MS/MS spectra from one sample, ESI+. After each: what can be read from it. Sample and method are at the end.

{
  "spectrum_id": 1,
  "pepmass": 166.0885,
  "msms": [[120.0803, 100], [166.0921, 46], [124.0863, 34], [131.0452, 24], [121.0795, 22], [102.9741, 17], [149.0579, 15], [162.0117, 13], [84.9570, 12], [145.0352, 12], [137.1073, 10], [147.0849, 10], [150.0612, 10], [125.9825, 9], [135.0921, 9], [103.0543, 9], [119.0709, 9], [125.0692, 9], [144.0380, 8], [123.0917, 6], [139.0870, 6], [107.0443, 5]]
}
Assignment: No annotation. RT = 4.4 min

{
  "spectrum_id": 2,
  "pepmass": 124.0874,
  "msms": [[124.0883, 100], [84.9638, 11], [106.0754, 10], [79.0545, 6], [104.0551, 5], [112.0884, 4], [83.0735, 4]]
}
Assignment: Composition C6H10N3+; not identified further. A better scan would help confirm this. RT = 4.4 min

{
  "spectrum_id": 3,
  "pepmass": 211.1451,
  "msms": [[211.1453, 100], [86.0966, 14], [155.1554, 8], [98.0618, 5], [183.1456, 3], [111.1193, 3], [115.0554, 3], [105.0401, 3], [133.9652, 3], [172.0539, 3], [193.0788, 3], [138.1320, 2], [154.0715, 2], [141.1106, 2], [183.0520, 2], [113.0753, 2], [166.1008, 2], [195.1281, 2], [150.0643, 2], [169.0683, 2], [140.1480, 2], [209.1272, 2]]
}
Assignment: Fragment formulas: 155.1554 C9H19N2+, 115.0554 C9H7+, 86.0966 C5H12N+. C11H19N2O2+; most likely C11H18N2O2 as [M+H]+. No structure assigned. RT = 4.4 min

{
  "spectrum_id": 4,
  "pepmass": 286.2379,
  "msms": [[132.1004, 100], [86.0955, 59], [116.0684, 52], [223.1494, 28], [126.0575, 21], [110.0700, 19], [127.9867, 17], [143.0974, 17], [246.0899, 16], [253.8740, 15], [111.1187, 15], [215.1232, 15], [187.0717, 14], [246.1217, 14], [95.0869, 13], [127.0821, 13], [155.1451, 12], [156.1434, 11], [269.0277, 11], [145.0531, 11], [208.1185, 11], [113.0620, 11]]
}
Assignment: Tentative composition C16H32NO3+. Some main peaks are unassigned, so the spectrum may be mixed. RT = 4.6 min

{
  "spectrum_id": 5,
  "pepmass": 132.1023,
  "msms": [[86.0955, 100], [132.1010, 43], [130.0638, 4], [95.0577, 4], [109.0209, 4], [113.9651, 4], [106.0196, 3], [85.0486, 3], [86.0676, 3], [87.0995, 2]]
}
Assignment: Losses from the precursor: CH2O2 to 86.0955. Tentatively Leucine, CC(C)CC(N)C(=O)O or a related isomer (C6H13NO2, [M+H]+). Likely class: Carboxylic acids and derivatives. A better scan would help confirm this. RT = 4.7 min.
Possible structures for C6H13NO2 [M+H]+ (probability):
Leucine, CC(C)CC(N)C(=O)O, p=0.57
Isoleucine, CCC(C)C(N)C(=O)O, p=0.06
none of these, p=0.37

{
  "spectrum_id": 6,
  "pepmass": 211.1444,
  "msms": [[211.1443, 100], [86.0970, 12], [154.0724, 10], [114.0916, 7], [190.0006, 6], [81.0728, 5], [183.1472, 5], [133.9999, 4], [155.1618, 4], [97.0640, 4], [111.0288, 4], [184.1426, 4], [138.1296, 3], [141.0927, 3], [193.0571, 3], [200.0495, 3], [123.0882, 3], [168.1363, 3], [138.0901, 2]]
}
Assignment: Fragments: 114.0916 C6H12NO+, 97.0640 C6H9O+, 86.0970 C5H12N+. Tentatively Cyclo(proline-leucine), CC(C)CC1NC(=O)C2CCCN2C1=O or a related isomer (C11H18N2O2, [M+H]+). RT = 5.0 min

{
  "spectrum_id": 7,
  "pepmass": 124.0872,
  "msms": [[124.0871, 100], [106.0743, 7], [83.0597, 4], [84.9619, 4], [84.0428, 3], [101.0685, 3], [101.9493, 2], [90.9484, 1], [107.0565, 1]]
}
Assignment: Composition C6H10N3+; not identified further. A better scan would help confirm this. RT = 5.1 min

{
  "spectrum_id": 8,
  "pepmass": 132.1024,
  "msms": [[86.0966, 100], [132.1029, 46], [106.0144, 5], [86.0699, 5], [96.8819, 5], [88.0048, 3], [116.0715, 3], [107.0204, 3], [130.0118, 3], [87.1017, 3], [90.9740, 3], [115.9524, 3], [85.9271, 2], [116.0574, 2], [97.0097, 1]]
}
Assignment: Losses from the precursor: CH2O2 to 86.0966. C6H14NO2+; most likely C6H13NO2 as [M+H]+. No structure assigned. Likely class: Carboxylic acids and derivatives. A better scan would help confirm this. RT = 5.2 min.
Possible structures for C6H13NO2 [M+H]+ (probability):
2-(propylamino)propanoic acid, CCCNC(C)C(=O)O, p=0.09
Leucine, CC(C)CC(N)C(=O)O, p=0.08
none of these, p=0.83

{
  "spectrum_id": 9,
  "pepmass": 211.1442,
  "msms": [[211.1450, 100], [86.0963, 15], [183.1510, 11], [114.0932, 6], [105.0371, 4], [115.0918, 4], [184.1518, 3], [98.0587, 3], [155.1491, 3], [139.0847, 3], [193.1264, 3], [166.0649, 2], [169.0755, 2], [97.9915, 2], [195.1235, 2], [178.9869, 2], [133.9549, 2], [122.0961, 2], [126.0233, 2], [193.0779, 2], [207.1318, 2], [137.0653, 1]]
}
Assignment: Fragments: 122.0961 C8H12N+, 86.0963 C5H12N+. C11H19N2O2+; most likely C11H18N2O2 as [M+H]+. No structure assigned. RT = 5.5 min

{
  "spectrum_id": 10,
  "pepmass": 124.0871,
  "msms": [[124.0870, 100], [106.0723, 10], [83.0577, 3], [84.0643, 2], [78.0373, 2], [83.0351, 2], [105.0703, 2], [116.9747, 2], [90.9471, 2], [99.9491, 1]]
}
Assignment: Composition C6H10N3+; not identified further. A better scan would help confirm this. RT = 5.6 min

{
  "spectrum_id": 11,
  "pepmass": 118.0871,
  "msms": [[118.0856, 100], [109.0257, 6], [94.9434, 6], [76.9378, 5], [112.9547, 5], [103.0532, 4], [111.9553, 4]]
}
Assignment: Tentative composition C5H12NO2+. The call may need more than this one scan. RT = 5.7 min

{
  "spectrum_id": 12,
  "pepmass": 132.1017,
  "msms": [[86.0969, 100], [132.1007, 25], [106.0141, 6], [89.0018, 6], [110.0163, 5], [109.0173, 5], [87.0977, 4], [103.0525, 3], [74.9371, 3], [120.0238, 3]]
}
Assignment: Losses from the precursor: CH2O2 to 86.0969. Tentatively Leucine, CC(C)CC(N)C(=O)O or a related isomer (C6H13NO2, [M+H]+). Likely class: Carboxylic acids and derivatives. A better scan would help confirm this. RT = 5.7 min.
Possible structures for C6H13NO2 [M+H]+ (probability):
Leucine, CC(C)CC(N)C(=O)O, p=0.60
Isoleucine, CCC(C)C(N)C(=O)O, p=0.05
none of these, p=0.35

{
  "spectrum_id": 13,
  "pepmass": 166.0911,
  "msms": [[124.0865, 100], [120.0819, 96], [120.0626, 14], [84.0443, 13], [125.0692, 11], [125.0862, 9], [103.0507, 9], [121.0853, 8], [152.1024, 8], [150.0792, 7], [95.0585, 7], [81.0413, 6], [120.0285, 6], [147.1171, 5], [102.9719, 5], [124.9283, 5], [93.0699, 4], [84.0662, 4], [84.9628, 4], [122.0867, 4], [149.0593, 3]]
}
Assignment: Unknown. RT = 6.0 min

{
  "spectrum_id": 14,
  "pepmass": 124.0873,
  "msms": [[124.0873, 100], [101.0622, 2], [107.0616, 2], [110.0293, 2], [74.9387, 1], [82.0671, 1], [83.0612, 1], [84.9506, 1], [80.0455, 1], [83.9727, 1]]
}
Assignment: Losses from the precursor: NH3 to 107.0616. Composition C6H10N3+; not identified further. RT = 6.0 min

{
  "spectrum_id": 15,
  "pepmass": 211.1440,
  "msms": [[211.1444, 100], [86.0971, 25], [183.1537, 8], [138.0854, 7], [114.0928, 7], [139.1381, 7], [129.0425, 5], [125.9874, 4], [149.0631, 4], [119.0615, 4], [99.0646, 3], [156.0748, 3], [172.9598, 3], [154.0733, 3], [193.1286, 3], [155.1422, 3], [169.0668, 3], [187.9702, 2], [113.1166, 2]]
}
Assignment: Assigned ions: 155.1422 C10H19O+, 86.0971 C5H12N+. C11H19N2O2+; most likely C11H18N2O2 as [M+H]+. No structure assigned. RT = 6.1 min

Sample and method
Sample origin: Escherichia coli
MS platform: maXis 4G
Preparation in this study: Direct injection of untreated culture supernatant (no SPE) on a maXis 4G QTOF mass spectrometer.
Material: culture supernatant
Extract: untreated, no SPE
Setting: American Gut bloom isolates
Method: direct injection, maXis 4G
Project: AMG Bloom Attack untreated supernatant
MassIVE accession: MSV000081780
